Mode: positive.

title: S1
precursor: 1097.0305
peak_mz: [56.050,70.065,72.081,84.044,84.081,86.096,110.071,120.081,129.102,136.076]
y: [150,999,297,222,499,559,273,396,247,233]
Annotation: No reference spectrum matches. Formula: undetermined. By mass alone: 136.076 C8H10NO+, 129.102 C6H13N2O+, 120.081 C8H10N+, 110.071 C5H8N3+, 86.096 C5H12N+, 84.081 C5H10N+, 84.044 C4H6NO+, 72.081 C4H10N+, 70.065 C4H8N+, 56.050 C3H6N+. Commonly read as 136.076 (tyrosine immonium), 120.081 (phenylalanine immonium), 110.071 (histidine immonium), though other structures fit. Retention 300 s.

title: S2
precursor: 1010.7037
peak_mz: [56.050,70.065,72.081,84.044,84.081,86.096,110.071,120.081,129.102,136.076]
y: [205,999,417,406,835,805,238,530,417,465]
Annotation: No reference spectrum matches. Formula: undetermined. By mass alone: 136.076 C8H10NO+, 129.102 C6H13N2O+, 120.081 C8H10N+, 110.071 C5H8N3+, 86.096 C5H12N+, 84.081 C5H10N+, 84.044 C4H6NO+, 72.081 C4H10N+, 70.065 C4H8N+, 56.050 C3H6N+. Commonly read as 136.076 (tyrosine immonium), 120.081 (phenylalanine immonium), 110.071 (histidine immonium), though other structures fit. Retention 306 s.

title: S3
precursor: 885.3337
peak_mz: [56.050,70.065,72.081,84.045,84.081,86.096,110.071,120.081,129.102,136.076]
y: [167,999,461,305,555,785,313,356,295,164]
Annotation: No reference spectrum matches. Formula: undetermined. By mass alone: 136.076 C8H10NO+, 129.102 C6H13N2O+, 120.081 C8H10N+, 110.071 C5H8N3+, 86.096 C5H12N+, 84.081 C5H10N+, 84.045 C4H6NO+, 72.081 C4H10N+, 70.065 C4H8N+, 56.050 C3H6N+. Commonly read as 136.076 (tyrosine immonium), 120.081 (phenylalanine immonium), 110.071 (histidine immonium), though other structures fit. Retention 299 s.

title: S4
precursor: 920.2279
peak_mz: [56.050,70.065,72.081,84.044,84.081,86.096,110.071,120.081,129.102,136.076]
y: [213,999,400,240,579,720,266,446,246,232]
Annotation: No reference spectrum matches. Formula: undetermined. By mass alone: 136.076 C8H10NO+, 129.102 C6H13N2O+, 120.081 C8H10N+, 110.071 C5H8N3+, 86.096 C5H12N+, 84.081 C5H10N+, 84.044 C4H6NO+, 72.081 C4H10N+, 70.065 C4H8N+, 56.050 C3H6N+. Commonly read as 136.076 (tyrosine immonium), 120.081 (phenylalanine immonium), 110.071 (histidine immonium), though other structures fit. Retention 300 s.

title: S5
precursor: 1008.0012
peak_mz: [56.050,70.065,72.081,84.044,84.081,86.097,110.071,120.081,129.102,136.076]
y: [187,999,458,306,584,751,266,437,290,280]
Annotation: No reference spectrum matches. Formula: undetermined. By mass alone: 136.076 C8H10NO+, 129.102 C6H13N2O+, 120.081 C8H10N+, 110.071 C5H8N3+, 86.097 C5H12N+, 84.081 C5H10N+, 84.044 C4H6NO+, 72.081 C4H10N+, 70.065 C4H8N+, 56.050 C3H6N+. Commonly read as 136.076 (tyrosine immonium), 120.081 (phenylalanine immonium), 110.071 (histidine immonium), though other structures fit. Retention 300 s.

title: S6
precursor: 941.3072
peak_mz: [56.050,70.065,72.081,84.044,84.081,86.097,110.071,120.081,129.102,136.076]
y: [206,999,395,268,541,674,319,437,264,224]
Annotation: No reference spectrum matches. Formula: undetermined. By mass alone: 136.076 C8H10NO+, 129.102 C6H13N2O+, 120.081 C8H10N+, 110.071 C5H8N3+, 86.097 C5H12N+, 84.081 C5H10N+, 84.044 C4H6NO+, 72.081 C4H10N+, 70.065 C4H8N+, 56.050 C3H6N+. Commonly read as 136.076 (tyrosine immonium), 120.081 (phenylalanine immonium), 110.071 (histidine immonium), though other structures fit. Retention 305 s.

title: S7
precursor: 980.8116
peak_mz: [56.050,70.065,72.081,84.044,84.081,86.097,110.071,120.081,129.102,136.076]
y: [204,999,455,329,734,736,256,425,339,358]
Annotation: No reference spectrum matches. Formula: undetermined. By mass alone: 136.076 C8H10NO+, 129.102 C6H13N2O+, 120.081 C8H10N+, 110.071 C5H8N3+, 86.097 C5H12N+, 84.081 C5H10N+, 84.044 C4H6NO+, 72.081 C4H10N+, 70.065 C4H8N+, 56.050 C3H6N+. Commonly read as 136.076 (tyrosine immonium), 120.081 (phenylalanine immonium), 110.071 (histidine immonium), though other structures fit. Retention 306 s.

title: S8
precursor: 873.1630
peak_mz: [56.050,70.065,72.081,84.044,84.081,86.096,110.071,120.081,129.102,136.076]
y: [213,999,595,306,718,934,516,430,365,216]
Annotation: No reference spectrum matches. Formula: undetermined. By mass alone: 136.076 C8H10NO+, 129.102 C6H13N2O+, 120.081 C8H10N+, 110.071 C5H8N3+, 86.096 C5H12N+, 84.081 C5H10N+, 84.044 C4H6NO+, 72.081 C4H10N+, 70.065 C4H8N+, 56.050 C3H6N+. Commonly read as 136.076 (tyrosine immonium), 120.081 (phenylalanine immonium), 110.071 (histidine immonium), though other structures fit. Retention 303 s.

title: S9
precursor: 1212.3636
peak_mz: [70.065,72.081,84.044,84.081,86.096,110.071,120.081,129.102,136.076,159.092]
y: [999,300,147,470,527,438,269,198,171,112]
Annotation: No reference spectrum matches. Formula: undetermined. By mass alone: 159.092 C10H11N2+, 136.076 C8H10NO+, 120.081 C8H10N+, 110.071 C5H8N3+, 86.096 C5H12N+, 84.081 C5H10N+, 84.044 C4H6NO+, 72.081 C4H10N+, 70.065 C4H8N+. Commonly read as 136.076 (tyrosine immonium), 120.081 (phenylalanine immonium), 110.071 (histidine immonium), though other structures fit. Retention 302 s.

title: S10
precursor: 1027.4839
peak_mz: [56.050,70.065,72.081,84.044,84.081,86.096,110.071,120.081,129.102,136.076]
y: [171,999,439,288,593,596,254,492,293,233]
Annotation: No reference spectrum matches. Formula: undetermined. By mass alone: 136.076 C8H10NO+, 129.102 C6H13N2O+, 120.081 C8H10N+, 110.071 C5H8N3+, 86.096 C5H12N+, 84.081 C5H10N+, 84.044 C4H6NO+, 72.081 C4H10N+, 70.065 C4H8N+, 56.050 C3H6N+. Commonly read as 136.076 (tyrosine immonium), 120.081 (phenylalanine immonium), 110.071 (histidine immonium), though other structures fit. Retention 303 s.

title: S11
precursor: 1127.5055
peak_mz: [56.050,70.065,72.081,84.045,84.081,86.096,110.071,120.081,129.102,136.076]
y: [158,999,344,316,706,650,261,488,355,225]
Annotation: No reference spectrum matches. Formula: undetermined. By mass alone: 136.076 C8H10NO+, 129.102 C6H13N2O+, 120.081 C8H10N+, 110.071 C5H8N3+, 86.096 C5H12N+, 84.081 C5H10N+, 84.045 C4H6NO+, 72.081 C4H10N+, 70.065 C4H8N+, 56.050 C3H6N+. Commonly read as 136.076 (tyrosine immonium), 120.081 (phenylalanine immonium), 110.071 (histidine immonium), though other structures fit. Retention 302 s.

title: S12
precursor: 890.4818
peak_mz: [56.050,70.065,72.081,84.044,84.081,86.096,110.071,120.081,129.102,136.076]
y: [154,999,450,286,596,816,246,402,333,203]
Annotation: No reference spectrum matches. Formula: undetermined. By mass alone: 136.076 C8H10NO+, 129.102 C6H13N2O+, 120.081 C8H10N+, 110.071 C5H8N3+, 86.096 C5H12N+, 84.081 C5H10N+, 84.044 C4H6NO+, 72.081 C4H10N+, 70.065 C4H8N+, 56.050 C3H6N+. Commonly read as 136.076 (tyrosine immonium), 120.081 (phenylalanine immonium), 110.071 (histidine immonium), though other structures fit. Retention 299 s.

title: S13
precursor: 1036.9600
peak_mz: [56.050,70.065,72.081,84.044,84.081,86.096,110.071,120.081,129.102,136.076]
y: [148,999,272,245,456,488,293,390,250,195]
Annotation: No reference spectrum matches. Formula: undetermined. By mass alone: 136.076 C8H10NO+, 129.102 C6H13N2O+, 120.081 C8H10N+, 110.071 C5H8N3+, 86.096 C5H12N+, 84.081 C5H10N+, 84.044 C4H6NO+, 72.081 C4H10N+, 70.065 C4H8N+, 56.050 C3H6N+. Commonly read as 136.076 (tyrosine immonium), 120.081 (phenylalanine immonium), 110.071 (histidine immonium), though other structures fit. Retention 300 s.

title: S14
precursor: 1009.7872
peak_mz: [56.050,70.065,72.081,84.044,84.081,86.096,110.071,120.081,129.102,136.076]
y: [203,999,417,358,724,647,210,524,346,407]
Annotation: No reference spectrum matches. Formula: undetermined. By mass alone: 136.076 C8H10NO+, 129.102 C6H13N2O+, 120.081 C8H10N+, 110.071 C5H8N3+, 86.096 C5H12N+, 84.081 C5H10N+, 84.044 C4H6NO+, 72.081 C4H10N+, 70.065 C4H8N+, 56.050 C3H6N+. Commonly read as 136.076 (tyrosine immonium), 120.081 (phenylalanine immonium), 110.071 (histidine immonium), though other structures fit. Retention 305 s.

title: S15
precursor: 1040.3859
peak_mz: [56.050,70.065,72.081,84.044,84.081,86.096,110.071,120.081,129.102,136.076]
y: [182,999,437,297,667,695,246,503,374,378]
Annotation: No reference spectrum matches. Formula: undetermined. By mass alone: 136.076 C8H10NO+, 129.102 C6H13N2O+, 120.081 C8H10N+, 110.071 C5H8N3+, 86.096 C5H12N+, 84.081 C5H10N+, 84.044 C4H6NO+, 72.081 C4H10N+, 70.065 C4H8N+, 56.050 C3H6N+. Commonly read as 136.076 (tyrosine immonium), 120.081 (phenylalanine immonium), 110.071 (histidine immonium), though other structures fit. Retention 299 s.

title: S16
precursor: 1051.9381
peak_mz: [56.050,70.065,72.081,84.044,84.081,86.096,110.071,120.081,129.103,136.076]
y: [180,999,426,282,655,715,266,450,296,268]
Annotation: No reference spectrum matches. Formula: undetermined. By mass alone: 136.076 C8H10NO+, 129.103 C6H13N2O+, 120.081 C8H10N+, 110.071 C5H8N3+, 86.096 C5H12N+, 84.081 C5H10N+, 84.044 C4H6NO+, 72.081 C4H10N+, 70.065 C4H8N+, 56.050 C3H6N+. Commonly read as 136.076 (tyrosine immonium), 120.081 (phenylalanine immonium), 110.071 (histidine immonium), though other structures fit. Retention 307 s.

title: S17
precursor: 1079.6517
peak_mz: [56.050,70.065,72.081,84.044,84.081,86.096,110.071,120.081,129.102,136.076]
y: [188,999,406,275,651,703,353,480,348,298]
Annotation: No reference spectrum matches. Formula: undetermined. By mass alone: 136.076 C8H10NO+, 129.102 C6H13N2O+, 120.081 C8H10N+, 110.071 C5H8N3+, 86.096 C5H12N+, 84.081 C5H10N+, 84.044 C4H6NO+, 72.081 C4H10N+, 70.065 C4H8N+, 56.050 C3H6N+. Commonly read as 136.076 (tyrosine immonium), 120.081 (phenylalanine immonium), 110.071 (histidine immonium), though other structures fit. Retention 305 s.

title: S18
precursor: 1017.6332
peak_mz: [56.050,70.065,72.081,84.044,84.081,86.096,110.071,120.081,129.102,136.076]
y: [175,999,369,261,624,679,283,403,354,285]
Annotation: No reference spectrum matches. Formula: undetermined. By mass alone: 136.076 C8H10NO+, 129.102 C6H13N2O+, 120.081 C8H10N+, 110.071 C5H8N3+, 86.096 C5H12N+, 84.081 C5H10N+, 84.044 C4H6NO+, 72.081 C4H10N+, 70.065 C4H8N+, 56.050 C3H6N+. Commonly read as 136.076 (tyrosine immonium), 120.081 (phenylalanine immonium), 110.071 (histidine immonium), though other structures fit. Retention 304 s.

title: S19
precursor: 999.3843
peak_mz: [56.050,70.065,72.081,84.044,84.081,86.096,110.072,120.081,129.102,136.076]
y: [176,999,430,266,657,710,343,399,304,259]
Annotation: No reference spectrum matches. Formula: undetermined. By mass alone: 136.076 C8H10NO+, 129.102 C6H13N2O+, 120.081 C8H10N+, 110.072 C5H8N3+, 86.096 C5H12N+, 84.081 C5H10N+, 84.044 C4H6NO+, 72.081 C4H10N+, 70.065 C4H8N+, 56.050 C3H6N+. Commonly read as 136.076 (tyrosine immonium), 120.081 (phenylalanine immonium), 110.072 (histidine immonium), though other structures fit. Retention 303 s.

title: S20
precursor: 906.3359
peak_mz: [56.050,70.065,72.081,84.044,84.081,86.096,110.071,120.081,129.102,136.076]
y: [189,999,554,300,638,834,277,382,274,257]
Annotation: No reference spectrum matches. Formula: undetermined. By mass alone: 136.076 C8H10NO+, 129.102 C6H13N2O+, 120.081 C8H10N+, 110.071 C5H8N3+, 86.096 C5H12N+, 84.081 C5H10N+, 84.044 C4H6NO+, 72.081 C4H10N+, 70.065 C4H8N+, 56.050 C3H6N+. Commonly read as 136.076 (tyrosine immonium), 120.081 (phenylalanine immonium), 110.071 (histidine immonium), though other structures fit. Retention 307 s.

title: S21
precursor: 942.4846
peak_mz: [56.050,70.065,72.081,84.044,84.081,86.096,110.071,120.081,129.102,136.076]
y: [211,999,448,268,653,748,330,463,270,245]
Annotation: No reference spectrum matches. Formula: undetermined. By mass alone: 136.076 C8H10NO+, 129.102 C6H13N2O+, 120.081 C8H10N+, 110.071 C5H8N3+, 86.096 C5H12N+, 84.081 C5H10N+, 84.044 C4H6NO+, 72.081 C4H10N+, 70.065 C4H8N+, 56.050 C3H6N+. Commonly read as 136.076 (tyrosine immonium), 120.081 (phenylalanine immonium), 110.071 (histidine immonium), though other structures fit. Retention 306 s.

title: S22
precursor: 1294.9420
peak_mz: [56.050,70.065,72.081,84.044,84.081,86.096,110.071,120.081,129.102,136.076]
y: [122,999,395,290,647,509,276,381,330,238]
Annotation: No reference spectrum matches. Formula: undetermined. By mass alone: 136.076 C8H10NO+, 129.102 C6H13N2O+, 120.081 C8H10N+, 110.071 C5H8N3+, 86.096 C5H12N+, 84.081 C5H10N+, 84.044 C4H6NO+, 72.081 C4H10N+, 70.065 C4H8N+, 56.050 C3H6N+. Commonly read as 136.076 (tyrosine immonium), 120.081 (phenylalanine immonium), 110.071 (histidine immonium), though other structures fit. Retention 300 s.

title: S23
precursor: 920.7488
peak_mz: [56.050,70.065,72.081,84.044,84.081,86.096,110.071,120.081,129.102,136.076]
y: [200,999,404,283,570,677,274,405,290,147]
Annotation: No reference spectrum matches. Formula: undetermined. By mass alone: 136.076 C8H10NO+, 129.102 C6H13N2O+, 120.081 C8H10N+, 110.071 C5H8N3+, 86.096 C5H12N+, 84.081 C5H10N+, 84.044 C4H6NO+, 72.081 C4H10N+, 70.065 C4H8N+, 56.050 C3H6N+. Commonly read as 120.081 (phenylalanine immonium), 110.071 (histidine immonium), 86.096 (leucine or isoleucine immonium), though other structures fit. Retention 307 s.

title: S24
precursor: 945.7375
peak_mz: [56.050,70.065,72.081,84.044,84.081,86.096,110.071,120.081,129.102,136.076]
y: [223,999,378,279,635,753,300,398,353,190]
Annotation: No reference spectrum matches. Formula: undetermined. By mass alone: 136.076 C8H10NO+, 129.102 C6H13N2O+, 120.081 C8H10N+, 110.071 C5H8N3+, 86.096 C5H12N+, 84.081 C5H10N+, 84.044 C4H6NO+, 72.081 C4H10N+, 70.065 C4H8N+, 56.050 C3H6N+. Commonly read as 136.076 (tyrosine immonium), 120.081 (phenylalanine immonium), 110.071 (histidine immonium), though other structures fit. Retention 303 s.

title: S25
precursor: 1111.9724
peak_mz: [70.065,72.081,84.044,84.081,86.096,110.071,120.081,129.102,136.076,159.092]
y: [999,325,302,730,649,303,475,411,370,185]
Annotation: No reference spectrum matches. Formula: undetermined. By mass alone: 159.092 C10H11N2+, 136.076 C8H10NO+, 129.102 C6H13N2O+, 120.081 C8H10N+, 110.071 C5H8N3+, 86.096 C5H12N+, 84.081 C5H10N+, 84.044 C4H6NO+, 72.081 C4H10N+, 70.065 C4H8N+. Commonly read as 159.092 (tryptophan immonium), 136.076 (tyrosine immonium), 120.081 (phenylalanine immonium), though other structures fit. Retention 302 s.

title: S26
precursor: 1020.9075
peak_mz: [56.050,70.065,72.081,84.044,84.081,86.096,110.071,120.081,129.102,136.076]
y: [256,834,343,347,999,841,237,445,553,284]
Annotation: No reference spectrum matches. Formula: undetermined. By mass alone: 136.076 C8H10NO+, 129.102 C6H13N2O+, 120.081 C8H10N+, 110.071 C5H8N3+, 86.096 C5H12N+, 84.081 C5H10N+, 84.044 C4H6NO+, 72.081 C4H10N+, 70.065 C4H8N+, 56.050 C3H6N+. Commonly read as 136.076 (tyrosine immonium), 120.081 (phenylalanine immonium), 110.071 (histidine immonium), though other structures fit. Retention 302 s.

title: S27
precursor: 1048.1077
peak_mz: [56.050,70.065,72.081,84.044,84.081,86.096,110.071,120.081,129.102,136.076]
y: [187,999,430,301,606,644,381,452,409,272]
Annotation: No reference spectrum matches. Formula: undetermined. By mass alone: 136.076 C8H10NO+, 129.102 C6H13N2O+, 120.081 C8H10N+, 110.071 C5H8N3+, 86.096 C5H12N+, 84.081 C5H10N+, 84.044 C4H6NO+, 72.081 C4H10N+, 70.065 C4H8N+, 56.050 C3H6N+. Commonly read as 136.076 (tyrosine immonium), 120.081 (phenylalanine immonium), 110.071 (histidine immonium), though other structures fit. Retention 307 s.

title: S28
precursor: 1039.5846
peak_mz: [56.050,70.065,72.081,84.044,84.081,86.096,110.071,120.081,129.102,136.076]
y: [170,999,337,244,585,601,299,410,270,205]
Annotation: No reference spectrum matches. Formula: undetermined. By mass alone: 136.076 C8H10NO+, 129.102 C6H13N2O+, 120.081 C8H10N+, 110.071 C5H8N3+, 86.096 C5H12N+, 84.081 C5H10N+, 84.044 C4H6NO+, 72.081 C4H10N+, 70.065 C4H8N+, 56.050 C3H6N+. Commonly read as 136.076 (tyrosine immonium), 120.081 (phenylalanine immonium), 110.071 (histidine immonium), though other structures fit. Retention 302 s.

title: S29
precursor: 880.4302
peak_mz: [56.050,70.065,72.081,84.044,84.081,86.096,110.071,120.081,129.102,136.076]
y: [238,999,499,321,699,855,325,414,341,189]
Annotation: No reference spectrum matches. Formula: undetermined. By mass alone: 136.076 C8H10NO+, 129.102 C6H13N2O+, 120.081 C8H10N+, 110.071 C5H8N3+, 86.096 C5H12N+, 84.081 C5H10N+, 84.044 C4H6NO+, 72.081 C4H10N+, 70.065 C4H8N+, 56.050 C3H6N+. Commonly read as 136.076 (tyrosine immonium), 120.081 (phenylalanine immonium), 110.071 (histidine immonium), though other structures fit. Retention 299 s.

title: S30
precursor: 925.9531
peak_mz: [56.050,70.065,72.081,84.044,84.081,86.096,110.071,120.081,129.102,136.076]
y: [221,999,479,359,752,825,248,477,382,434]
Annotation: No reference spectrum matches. Formula: undetermined. By mass alone: 136.076 C8H10NO+, 129.102 C6H13N2O+, 120.081 C8H10N+, 110.071 C5H8N3+, 86.096 C5H12N+, 84.081 C5H10N+, 84.044 C4H6NO+, 72.081 C4H10N+, 70.065 C4H8N+, 56.050 C3H6N+. Commonly read as 136.076 (tyrosine immonium), 120.081 (phenylalanine immonium), 110.071 (histidine immonium), though other structures fit. Retention 300 s.

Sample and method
Organism or sample type: Mus musculus
Mass spectrometer: Q Exactive
Study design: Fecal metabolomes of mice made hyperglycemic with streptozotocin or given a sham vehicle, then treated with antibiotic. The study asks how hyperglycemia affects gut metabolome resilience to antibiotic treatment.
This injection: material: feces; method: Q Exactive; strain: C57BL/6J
Study: Hyperglycemic Gut Antibiotic Resilience
Accession: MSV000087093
